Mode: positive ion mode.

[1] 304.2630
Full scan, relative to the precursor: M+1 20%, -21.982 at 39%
strong (>30%): 304.263 [C20H34NO+ precursor]
medium (5-30%): 67.055 [C5H7+] 81.070 [C6H9+] 95.086 [C7H11+] 98.060 [C5H8NO+]
weak (<5%): 55.055 [C4H7+] 69.071 [C5H9+] 79.055 [C6H7+] 85.053 90.977 91.055 [C7H7+] 93.070 [C7H9+] 105.070 [C8H9+] 107.086 [C8H11+] 109.102 [C8H13+] 112.076 [C6H10NO+] 121.101 [C9H13+] 135.117 [C10H15+] 154.123 [C9H16NO+] 215.217 215.243 300.971
Annotation: Best ion formula, uncertain: C20H34NO+. (p = 0.59). Retention 527 s. Collision energy 40.
Structure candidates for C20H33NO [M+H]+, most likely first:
- CCC=CCC=CCC=CCCCCCCCC1=NCCO1 (in silico) (0.12)
- none of these (0.88)

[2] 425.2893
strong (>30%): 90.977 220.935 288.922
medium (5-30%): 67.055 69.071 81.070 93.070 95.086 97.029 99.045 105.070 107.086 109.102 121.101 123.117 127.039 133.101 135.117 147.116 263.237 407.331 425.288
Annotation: Best ion formula, uncertain: C24H41O6+. This spectrum alone may not be enough to confirm it. The spectrum may be mixed. Retention 528 s. Collision energy 40.

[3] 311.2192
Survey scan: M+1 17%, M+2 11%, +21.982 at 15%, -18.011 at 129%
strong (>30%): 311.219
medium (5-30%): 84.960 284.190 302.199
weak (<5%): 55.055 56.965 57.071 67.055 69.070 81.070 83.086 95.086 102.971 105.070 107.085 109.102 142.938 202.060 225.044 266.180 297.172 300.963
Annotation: By mass alone: 109.102 C8H13+, 107.085 C8H11+, 105.070 C8H9+, 95.086 C7H11+, 83.086 C6H11+, 81.070 C6H9+, 69.070 C5H9+, 67.055 C5H7+, 57.071 C4H9+, 55.055 C4H7+. Retention 528 s. Collision energy 40.

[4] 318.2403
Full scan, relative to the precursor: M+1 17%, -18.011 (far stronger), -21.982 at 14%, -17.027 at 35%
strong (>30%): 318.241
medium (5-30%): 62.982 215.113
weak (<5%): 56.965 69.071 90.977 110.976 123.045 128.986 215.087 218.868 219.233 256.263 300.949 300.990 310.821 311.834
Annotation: By mass alone: 69.071 C5H9+. Retention 528 s. Collision energy 40.

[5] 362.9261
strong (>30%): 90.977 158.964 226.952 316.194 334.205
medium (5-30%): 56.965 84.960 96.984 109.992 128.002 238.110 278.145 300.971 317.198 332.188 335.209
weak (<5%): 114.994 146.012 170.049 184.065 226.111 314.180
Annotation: Reads as inorganic or metal-containing ion. A better scan would help confirm this. (p = 0.78) The spectrum may be mixed. Retention 528 s. Collision energy 40.

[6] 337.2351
strong (>30%): 55.055 [C4H7+] 57.034 [C3H5O+] 67.055 [C5H7+] 69.071 [C5H9+] 81.070 [C6H9+] 83.086 [C6H11+] 95.086 [C7H11+] 109.101 [C8H13+]
medium (5-30%): 79.055 [C6H7+] 91.055 [C7H7+] 93.070 [C7H9+] 97.102 [C7H13+] 105.070 [C8H9+] 107.086 [C8H11+] 119.086 [C9H11+] 121.101 [C9H13+] 123.117 [C9H15+] 133.101 [C10H13+] 135.117 [C10H15+] 147.117 [C11H15+] 263.237 [C18H31O+ (loss of H3NaO3)] 337.235 [C18H34NaO4+ precursor]
Annotation: Best ion formula, uncertain: C18H34NaO4+. This spectrum alone may not be enough to confirm it. (p = 0.61) The spectrum may be mixed. Retention 528 s. Collision energy 40.

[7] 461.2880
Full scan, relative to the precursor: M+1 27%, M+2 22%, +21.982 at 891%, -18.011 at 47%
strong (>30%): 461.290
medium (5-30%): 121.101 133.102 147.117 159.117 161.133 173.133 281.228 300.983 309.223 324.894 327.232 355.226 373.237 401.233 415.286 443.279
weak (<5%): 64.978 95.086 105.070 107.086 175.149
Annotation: Losses from the precursor: H2O to 443.279. Candidate ion formulas, none certain: C27H41O6+ 0.73. The first would be C27H40O6 as [M+H]+. Under C27H41O6+: fragments: 443.279 C27H39O5+, 415.286 C26H39O4+, 401.233 C24H33O5+, 373.237 C23H33O4+, 327.232 C22H31O2+, 309.223 C22H29O+, 281.228 C21H29+, 175.149 C13H19+, 173.133 C13H17+, 161.133 C12H17+, 159.117 C12H15+, 147.117 C11H15+, 133.102 C10H13+, 121.101 C9H13+, 107.086 C8H11+, 105.070 C8H9+, 95.086 C7H11+. Retention 529 s. Collision energy 40.

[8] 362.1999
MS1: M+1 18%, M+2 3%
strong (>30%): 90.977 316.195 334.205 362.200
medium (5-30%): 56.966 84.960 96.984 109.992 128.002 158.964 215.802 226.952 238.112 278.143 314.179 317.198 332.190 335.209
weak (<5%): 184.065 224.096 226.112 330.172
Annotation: Probably not a sample metabolite as such: calcium adduct ion, CaC16H35N2O2Cl+. (p = 0.57). Retention 529 s. Collision energy 40.

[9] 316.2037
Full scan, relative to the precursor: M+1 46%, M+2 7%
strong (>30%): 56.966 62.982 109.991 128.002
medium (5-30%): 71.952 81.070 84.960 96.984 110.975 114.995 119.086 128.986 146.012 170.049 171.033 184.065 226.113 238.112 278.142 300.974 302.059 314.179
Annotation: By mass alone: 119.086 C9H11+, 81.070 C6H9+. Retention 529 s. Collision energy 40.

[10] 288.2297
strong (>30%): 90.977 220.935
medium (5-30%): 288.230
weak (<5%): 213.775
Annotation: Ion formula C17H31NNaO+; adduct and structure open. This ion alone may not settle the call. Much of the strong signal is not assigned to this ion. The spectrum may be mixed. Retention 529 s. Collision energy 40.

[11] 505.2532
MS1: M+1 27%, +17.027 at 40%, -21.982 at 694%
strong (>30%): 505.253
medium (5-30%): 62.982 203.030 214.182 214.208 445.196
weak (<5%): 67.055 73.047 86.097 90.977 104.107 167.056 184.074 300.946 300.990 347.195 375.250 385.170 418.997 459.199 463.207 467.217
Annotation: By mass alone: 104.107 C5H14NO+, 86.097 C5H12N+. Retention 529 s. Collision energy 40.

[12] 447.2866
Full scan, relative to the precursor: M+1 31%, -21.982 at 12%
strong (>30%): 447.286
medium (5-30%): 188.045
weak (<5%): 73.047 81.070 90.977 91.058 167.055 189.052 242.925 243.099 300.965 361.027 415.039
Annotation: Best ion formula, uncertain: C28H40NaO3+. Retention 529 s. Collision energy 40.

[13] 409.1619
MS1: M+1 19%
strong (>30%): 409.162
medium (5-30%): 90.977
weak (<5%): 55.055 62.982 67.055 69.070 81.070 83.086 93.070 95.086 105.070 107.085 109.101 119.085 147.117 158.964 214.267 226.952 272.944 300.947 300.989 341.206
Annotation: By mass alone: 147.117 C11H15+, 109.101 C8H13+, 107.085 C8H11+, 105.070 C8H9+, 95.086 C7H11+, 93.070 C7H9+, 83.086 C6H11+, 81.070 C6H9+, 69.070 C5H9+, 67.055 C5H7+, 55.055 C4H7+. Retention 530 s. Collision energy 40.

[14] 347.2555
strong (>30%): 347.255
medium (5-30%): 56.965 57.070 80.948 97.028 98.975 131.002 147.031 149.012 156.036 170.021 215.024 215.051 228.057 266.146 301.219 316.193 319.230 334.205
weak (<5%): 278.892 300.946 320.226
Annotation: By mass alone: 97.028 C5H5O2+, 57.070 C4H9+. The spectrum may be mixed. Retention 530 s. Collision energy 40.

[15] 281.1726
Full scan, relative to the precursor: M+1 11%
strong (>30%): 281.172 [C14H26NaO4+ precursor]
medium (5-30%): 55.055 [C4H7+] 57.070 [C4H9+] 67.055 [C5H7+] 69.070 [C5H9+] 81.070 [C6H9+] 82.945 83.086 [C6H11+] 95.086 [C7H11+] 97.101 [C7H13+] 245.225 263.237
weak (<5%): 93.070 [C7H9+] 105.070 [C8H9+] 107.085 [C8H11+] 109.101 [C8H13+] 119.085 [C9H11+] 121.101 [C9H13+] 123.117 [C9H15+] 135.116 [C10H15+] 147.117 [C11H15+] 266.998
Annotation: Ion C14H26NaO4+, likely [M+Na]+ of C14H26O4; structure open. (p = 0.73). Retention 532 s. Collision energy 40.

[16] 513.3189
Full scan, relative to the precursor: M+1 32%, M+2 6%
strong (>30%): 513.318 [C29H46NaO6+ precursor]
weak (<5%): 57.033 [C3H5O+] 57.037 81.070 [C6H9+] 104.107 123.044 [C7H7O2+] 184.073 [C9H12O4+•] 300.957 457.232 495.310 [C29H44NaO5+ (loss of H2O)]
Annotation: Best ion formula, uncertain: C29H46NaO6+. (p = 0.63). Retention 533 s. Collision energy 40.

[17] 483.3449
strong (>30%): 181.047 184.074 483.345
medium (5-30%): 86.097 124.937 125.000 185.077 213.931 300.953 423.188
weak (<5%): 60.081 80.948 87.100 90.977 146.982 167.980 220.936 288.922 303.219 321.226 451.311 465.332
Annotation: By mass alone: 86.097 C5H12N+, 60.081 C3H10N+. The spectrum may be mixed. Retention 533 s. Collision energy 40.

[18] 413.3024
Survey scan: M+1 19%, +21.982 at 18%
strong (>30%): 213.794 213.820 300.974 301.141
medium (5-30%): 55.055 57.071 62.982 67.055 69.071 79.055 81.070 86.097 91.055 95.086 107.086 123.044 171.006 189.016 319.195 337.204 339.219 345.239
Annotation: By mass alone: 107.086 C8H11+, 95.086 C7H11+, 91.055 C7H7+, 86.097 C5H12N+, 81.070 C6H9+, 79.055 C6H7+, 69.071 C5H9+, 67.055 C5H7+, 57.071 C4H9+, 55.055 C4H7+. Retention 533 s. Collision energy 40.

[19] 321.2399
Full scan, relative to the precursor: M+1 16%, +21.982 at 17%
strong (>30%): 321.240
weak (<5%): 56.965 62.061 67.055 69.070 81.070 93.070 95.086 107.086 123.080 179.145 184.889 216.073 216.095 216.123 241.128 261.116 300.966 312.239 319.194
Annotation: Best ion formula, uncertain: C18H34NaO3+. This spectrum alone may not be enough to confirm it. Retention 534 s. Collision energy 40.

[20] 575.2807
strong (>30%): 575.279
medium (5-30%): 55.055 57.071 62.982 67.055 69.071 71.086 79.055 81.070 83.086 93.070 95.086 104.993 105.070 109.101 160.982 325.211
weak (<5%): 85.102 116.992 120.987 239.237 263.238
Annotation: By mass alone: 109.101 C8H13+, 105.070 C8H9+, 95.086 C7H11+, 93.070 C7H9+, 85.102 C6H13+, 83.086 C6H11+, 81.070 C6H9+, 79.055 C6H7+, 71.086 C5H11+, 69.071 C5H9+, 67.055 C5H7+, 57.071 C4H9+, 55.055 C4H7+. The spectrum may be mixed. Retention 534 s. Collision energy 40.

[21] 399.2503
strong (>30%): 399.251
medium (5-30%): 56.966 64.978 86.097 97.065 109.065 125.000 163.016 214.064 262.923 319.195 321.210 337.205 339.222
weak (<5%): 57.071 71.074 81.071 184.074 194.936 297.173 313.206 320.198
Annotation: By mass alone: 109.065 C7H9O+, 97.065 C6H9O+, 86.097 C5H12N+, 81.071 C6H9+, 57.071 C4H9+. The spectrum may be mixed. Retention 534 s. Collision energy 40.

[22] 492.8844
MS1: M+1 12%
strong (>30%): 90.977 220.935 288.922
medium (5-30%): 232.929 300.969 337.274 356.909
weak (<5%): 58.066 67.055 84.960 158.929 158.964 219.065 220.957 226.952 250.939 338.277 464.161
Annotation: Reads as inorganic or metal-containing ion. (p = 0.80). Retention 535 s. Collision energy 40.

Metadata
Organism: Triticum aestivum
Mass spectrometer: Thermo Q Exactive HF-X Orbitrap
Sample: strain: Zhoumai 22; material: grain; extract: 80% methanol; method: positive polarity, C18; sample source: wheat grains; cultivar: ZM22
Project: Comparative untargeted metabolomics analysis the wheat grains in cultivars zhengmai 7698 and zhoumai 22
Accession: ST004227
